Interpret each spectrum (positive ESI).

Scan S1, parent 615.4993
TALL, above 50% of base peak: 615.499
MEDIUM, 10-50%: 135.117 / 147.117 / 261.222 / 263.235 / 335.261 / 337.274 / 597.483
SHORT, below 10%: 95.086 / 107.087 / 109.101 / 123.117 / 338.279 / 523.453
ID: Best ion formula, uncertain: C39H67O5+. RT 599 s.

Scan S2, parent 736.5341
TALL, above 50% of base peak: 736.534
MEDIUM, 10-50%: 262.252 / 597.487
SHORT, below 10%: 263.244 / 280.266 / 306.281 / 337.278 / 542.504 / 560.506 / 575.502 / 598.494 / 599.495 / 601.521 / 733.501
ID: Best ion formula, uncertain: C40H75NNaO9+. (p = 0.52). RT 606 s.
Assigned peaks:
  306.281 C20H36NO+
  560.506 C36H66NO3+
  575.502 C35H68NaO4+
  598.494 C37H67NaO4+•
  601.521 C39H69O4+
  736.534 precursor

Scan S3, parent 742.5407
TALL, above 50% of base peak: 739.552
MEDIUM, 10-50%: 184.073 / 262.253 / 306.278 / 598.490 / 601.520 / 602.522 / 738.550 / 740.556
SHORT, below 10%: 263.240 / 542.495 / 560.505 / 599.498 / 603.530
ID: Composition C41H77NO8P+; not identified further. Much of the strong signal is not assigned to this ion. RT 606 s.

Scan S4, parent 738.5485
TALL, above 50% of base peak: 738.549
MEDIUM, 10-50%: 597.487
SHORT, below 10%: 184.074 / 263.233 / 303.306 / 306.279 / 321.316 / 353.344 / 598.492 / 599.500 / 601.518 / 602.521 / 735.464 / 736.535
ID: A weak lead: HexCer 34:1;O3, C40H77NO9, [M+Na]+. Another ion of the same compound would help confirm this. (p = 0.62). RT 610 s.
Assigned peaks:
  303.306 C22H39+
  306.279 C18H37NNaO+
  321.316 C22H41O+
  601.518 C37H70NaO4+
  738.549 precursor

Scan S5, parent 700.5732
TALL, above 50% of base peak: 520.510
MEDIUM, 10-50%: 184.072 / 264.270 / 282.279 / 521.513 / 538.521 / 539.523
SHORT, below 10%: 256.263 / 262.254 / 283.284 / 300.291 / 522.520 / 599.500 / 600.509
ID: A weak lead: HexCer 34:1;O2, C40H77NO8, [M+H]+. (p = 0.63). RT 622 s.
Assigned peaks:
  262.254 C18H32N+
  282.279 C18H36NO+
  300.291 C18H38NO2+
  520.510 C34H66NO2+
  538.521 C34H68NO3+

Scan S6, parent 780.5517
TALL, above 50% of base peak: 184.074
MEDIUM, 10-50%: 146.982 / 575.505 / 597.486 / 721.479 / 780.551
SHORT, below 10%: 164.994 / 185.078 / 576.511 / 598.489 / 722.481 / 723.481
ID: Best ion formula, uncertain: C42H80NNaO8P+. Class: Glycerophospholipids. (p = 0.62). RT 628 s.
Assigned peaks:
  146.982 C2H5NaO4P+
  575.505 C37H67O4+
  721.479 C39H71NaO8P+ loss of C3H9N
  780.551 precursor

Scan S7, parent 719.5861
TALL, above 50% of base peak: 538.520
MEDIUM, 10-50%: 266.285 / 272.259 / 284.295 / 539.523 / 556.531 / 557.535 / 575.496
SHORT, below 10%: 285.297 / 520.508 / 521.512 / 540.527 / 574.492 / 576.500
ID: A weak lead: HexCer 34:0;O3, C40H79NO9, [M+H]+. What was isolated is the M+1 isotope of that ion. (p = 0.50). RT 632 s.

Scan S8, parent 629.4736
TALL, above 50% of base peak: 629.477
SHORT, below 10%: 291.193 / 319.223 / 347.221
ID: Best ion formula, uncertain: C37H66NaO6+. RT 644 s.
Assigned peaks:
  291.193 C16H28NaO3+
  347.221 C19H32NaO4+
  629.477 precursor

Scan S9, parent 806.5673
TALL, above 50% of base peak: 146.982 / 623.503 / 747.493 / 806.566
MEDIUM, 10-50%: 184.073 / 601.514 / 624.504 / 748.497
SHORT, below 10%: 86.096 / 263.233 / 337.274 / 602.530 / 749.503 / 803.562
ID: Best ion formula, uncertain: C44H82NNaO8P+. Class: Glycerophospholipids. (p = 0.74). RT 645 s.
Assigned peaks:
  86.096 C5H12N+
  146.982 C2H5NaO4P+
  337.274 C21H37O3+
  747.493 C41H73NaO8P+ loss of C3H9N
  806.566 precursor

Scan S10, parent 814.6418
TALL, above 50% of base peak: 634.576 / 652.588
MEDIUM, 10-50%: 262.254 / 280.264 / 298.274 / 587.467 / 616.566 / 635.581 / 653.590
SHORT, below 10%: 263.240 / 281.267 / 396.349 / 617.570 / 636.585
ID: A weak lead: HexCer 40:2;O4, C46H87NO10, [M+H]+. (p = 0.53). RT 649 s.
Assigned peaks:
  262.254 C18H32N+
  280.264 C18H34NO+
  298.274 C18H36NO2+
  396.349 C24H46NO3+
  634.576 C40H76NO4+
  652.588 C40H78NO5+

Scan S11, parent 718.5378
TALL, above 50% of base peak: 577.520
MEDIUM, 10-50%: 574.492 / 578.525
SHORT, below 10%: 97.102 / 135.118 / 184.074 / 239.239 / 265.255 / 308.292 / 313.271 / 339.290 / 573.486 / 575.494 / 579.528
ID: Composition C39H77NO8P+; not identified further. A better scan would help confirm this. (p = 0.98). RT 651 s.
Assigned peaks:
  184.074 C5H15NO4P+
  577.520 C37H69O4+

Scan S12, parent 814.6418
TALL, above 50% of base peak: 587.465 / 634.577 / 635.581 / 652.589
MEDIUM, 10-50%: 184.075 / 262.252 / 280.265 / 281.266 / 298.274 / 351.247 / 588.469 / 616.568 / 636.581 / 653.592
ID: A weak lead: HexCer 40:2;O4, C46H87NO10, [M+H]+. RT 654 s.

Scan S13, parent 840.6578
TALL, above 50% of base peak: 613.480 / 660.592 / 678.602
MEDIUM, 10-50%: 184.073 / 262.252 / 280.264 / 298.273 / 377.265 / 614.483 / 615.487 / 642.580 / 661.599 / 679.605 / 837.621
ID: Composition C48H90NO10+; not identified further. (p = 0.91). RT 655 s.
Assigned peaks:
  184.073 C9H12O4+•
  280.264 C18H34NO+
  661.599 C39H81O7+
  678.602 C42H80NO5+

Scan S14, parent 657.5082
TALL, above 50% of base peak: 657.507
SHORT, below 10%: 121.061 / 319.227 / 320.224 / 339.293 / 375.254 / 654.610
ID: Best ion formula, uncertain: C39H70NaO6+. RT 668 s.
Assigned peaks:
  319.227 C20H31O3+
  375.254 C23H35O4+
  657.507 precursor

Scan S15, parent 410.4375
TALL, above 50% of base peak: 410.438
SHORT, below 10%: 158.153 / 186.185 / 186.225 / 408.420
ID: Best ion formula, uncertain: C27H56NO+. A better scan would help confirm this. RT 669 s.

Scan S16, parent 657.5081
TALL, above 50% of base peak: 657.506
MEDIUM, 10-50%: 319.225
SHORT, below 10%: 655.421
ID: Best ion formula, uncertain: C39H70NaO6+. RT 675 s.
Assigned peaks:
  319.225 C18H32NaO3+
  657.506 precursor

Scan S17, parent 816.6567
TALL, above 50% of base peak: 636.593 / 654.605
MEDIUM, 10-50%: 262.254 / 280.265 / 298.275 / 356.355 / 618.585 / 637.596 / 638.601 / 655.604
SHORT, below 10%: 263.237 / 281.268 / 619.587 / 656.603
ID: A weak lead: HexCer 40:1;O4, C46H89NO10, [M+H]+. (p = 0.67). RT 684 s.
Assigned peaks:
  262.254 C18H32N+
  263.237 C18H31O+
  280.265 C18H34NO+
  298.275 C18H36NO2+
  618.585 C40H76NO3+
  636.593 C40H78NO4+
  654.605 C40H80NO5+
  655.604 C44H79O3+

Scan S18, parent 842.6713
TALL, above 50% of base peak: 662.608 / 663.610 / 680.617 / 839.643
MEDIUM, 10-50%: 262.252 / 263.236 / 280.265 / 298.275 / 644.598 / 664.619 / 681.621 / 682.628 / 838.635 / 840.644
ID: A weak lead: HexCer 42:2;O4, C48H91NO10, [M+H]+. (p = 0.62). RT 686 s.
Assigned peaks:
  280.265 C18H34NO+
  298.275 C18H36NO2+
  644.598 C42H78NO3+
  662.608 C42H80NO4+
  663.610 C46H79O2+
  664.619 C46H80O2+•
  681.621 C46H81O3+
  682.628 C46H82O3+•

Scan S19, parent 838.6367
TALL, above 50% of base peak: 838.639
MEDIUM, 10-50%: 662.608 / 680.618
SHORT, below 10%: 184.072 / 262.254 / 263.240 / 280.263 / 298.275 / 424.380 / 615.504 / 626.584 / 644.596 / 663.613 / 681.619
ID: A weak lead: HexCer 40:1;O4, C46H89NO10, [M+Na]+. Another ion of the same compound would help confirm this. (p = 0.58). RT 687 s.
Assigned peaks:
  262.254 C18H32N+
  280.263 C18H34NO+
  298.275 C18H36NO2+
  424.380 C26H50NO3+
  626.584 C40H77NNaO2+
  644.596 C40H79NNaO3+
  662.608 C40H81NNaO4+
  838.639 precursor

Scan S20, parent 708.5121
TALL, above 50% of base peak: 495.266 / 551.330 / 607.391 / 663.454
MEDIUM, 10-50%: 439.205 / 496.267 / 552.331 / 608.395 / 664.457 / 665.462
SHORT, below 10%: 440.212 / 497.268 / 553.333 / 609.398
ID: Formula candidates: C44H71NO4P+ (score 0.13, explains 56%). Losses from the precursor: C2H7N to 663.454. RT 709 s.

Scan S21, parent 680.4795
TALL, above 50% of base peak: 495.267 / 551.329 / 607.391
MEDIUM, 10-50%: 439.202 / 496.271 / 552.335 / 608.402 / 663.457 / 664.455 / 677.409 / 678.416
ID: [M+NH4]+ of C42H63O4P, probably Tris(2,4-di-tert-butylphenyl)phosphate, CC(C)(C)c1ccc(OP(=O)(Oc2ccc(C(C)(C)C)cc2C(C)(C)C)Oc2ccc(C(C)(C)C)cc2C(C)(C)C)c(C(C)(C)C)c1. (p = 0.74). RT 714 s.
Ranked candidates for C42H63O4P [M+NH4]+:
  74% Tris(2,4-di-tert-butylphenyl)phosphate, CC(C)(C)c1ccc(OP(=O)(Oc2ccc(C(C)(C)C)cc2C(C)(C)C)Oc2ccc(C(C)(C)C)cc2C(C)(C)C)c(C(C)(C)C)c1
  26% none of these
Assigned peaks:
  495.267 C30H40O4P+
  551.329 C34H48O4P+
  607.391 C38H56O4P+ loss of C4H11N
  608.402 C38H57O4P+•
  663.457 C42H64O4P+ loss of NH3

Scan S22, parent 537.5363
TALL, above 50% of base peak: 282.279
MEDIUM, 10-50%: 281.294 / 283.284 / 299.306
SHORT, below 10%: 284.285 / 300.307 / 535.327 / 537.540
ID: Tentatively N-[2-(hexadecanoylamino)ethyl]hexadecanamide, CCCCCCCCCCCCCCCC(=O)NCCNC(=O)CCCCCCCCCCCCCCC or a related isomer (C34H68N2O2, [M+H]+). (p = 0.68). RT 716 s.
Ranked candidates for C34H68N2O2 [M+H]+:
  68% N-[2-(hexadecanoylamino)ethyl]hexadecanamide, CCCCCCCCCCCCCCCC(=O)NCCNC(=O)CCCCCCCCCCCCCCC
  32% none of these
Assigned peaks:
  282.279 C18H36NO+
  299.306 C18H39N2O+
  537.540 precursor

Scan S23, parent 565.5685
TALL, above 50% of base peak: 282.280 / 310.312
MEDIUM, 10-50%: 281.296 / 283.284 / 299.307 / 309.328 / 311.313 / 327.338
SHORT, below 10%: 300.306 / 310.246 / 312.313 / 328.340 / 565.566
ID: Likely N-[2-(hexadecanoylamino)ethyl]octadecanamide, CCCCCCCCCCCCCCCCCC(=O)NCCNC(=O)CCCCCCCCCCCCCCC or a close isomer (C36H72N2O2, [M+H]+). Class: Fatty Acyls. (p = 0.73). RT 782 s.
Ranked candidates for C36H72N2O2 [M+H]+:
  73% N-[2-(hexadecanoylamino)ethyl]octadecanamide, CCCCCCCCCCCCCCCCCC(=O)NCCNC(=O)CCCCCCCCCCCCCCC
  27% none of these
Assigned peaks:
  281.296 C18H37N2+
  282.280 C18H36NO+
  299.307 C18H39N2O+
  309.328 C20H41N2+
  310.312 C20H40NO+
  327.338 C20H43N2O+
  565.566 precursor

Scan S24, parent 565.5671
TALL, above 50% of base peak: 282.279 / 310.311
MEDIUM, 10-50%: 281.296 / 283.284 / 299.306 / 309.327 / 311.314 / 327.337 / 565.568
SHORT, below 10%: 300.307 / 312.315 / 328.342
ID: Likely N-[2-(hexadecanoylamino)ethyl]octadecanamide, CCCCCCCCCCCCCCCCCC(=O)NCCNC(=O)CCCCCCCCCCCCCCC or a close isomer (C36H72N2O2, [M+H]+). Class: Fatty Acyls. (p = 0.73). RT 782 s.
Ranked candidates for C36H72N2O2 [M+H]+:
  73% N-[2-(hexadecanoylamino)ethyl]octadecanamide, CCCCCCCCCCCCCCCCCC(=O)NCCNC(=O)CCCCCCCCCCCCCCC
  27% none of these
Assigned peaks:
  281.296 C18H37N2+
  282.279 C18H36NO+
  299.306 C18H39N2O+
  309.327 C20H41N2+
  310.311 C20H40NO+
  327.337 C20H43N2O+
  565.568 precursor

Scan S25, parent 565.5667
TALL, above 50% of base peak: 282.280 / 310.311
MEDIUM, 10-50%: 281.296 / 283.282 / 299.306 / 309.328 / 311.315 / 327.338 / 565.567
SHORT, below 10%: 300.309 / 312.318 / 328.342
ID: Likely N-[2-(hexadecanoylamino)ethyl]octadecanamide, CCCCCCCCCCCCCCCCCC(=O)NCCNC(=O)CCCCCCCCCCCCCCC or a close isomer (C36H72N2O2, [M+H]+). Class: Fatty Acyls. (p = 0.73). RT 786 s.
Ranked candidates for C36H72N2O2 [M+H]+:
  73% N-[2-(hexadecanoylamino)ethyl]octadecanamide, CCCCCCCCCCCCCCCCCC(=O)NCCNC(=O)CCCCCCCCCCCCCCC
  27% none of these
Assigned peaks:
  281.296 C18H37N2+
  282.280 C18H36NO+
  299.306 C18H39N2O+
  309.328 C20H41N2+
  310.311 C20H40NO+
  327.338 C20H43N2O+
  565.567 precursor

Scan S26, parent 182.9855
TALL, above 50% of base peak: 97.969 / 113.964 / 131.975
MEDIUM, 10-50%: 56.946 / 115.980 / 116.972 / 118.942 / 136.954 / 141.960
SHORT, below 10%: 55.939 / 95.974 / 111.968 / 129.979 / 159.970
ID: Reads as inorganic or metal-containing ion. (p = 0.80). RT 807 s.

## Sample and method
Source given for the study: food metagenome
Acquired on: maXis
Preparation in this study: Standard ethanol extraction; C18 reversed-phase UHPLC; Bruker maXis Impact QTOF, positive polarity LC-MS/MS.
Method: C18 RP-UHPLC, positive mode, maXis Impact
Extract: ethanol
Project: GFOP - Food - Plate11 grain nut
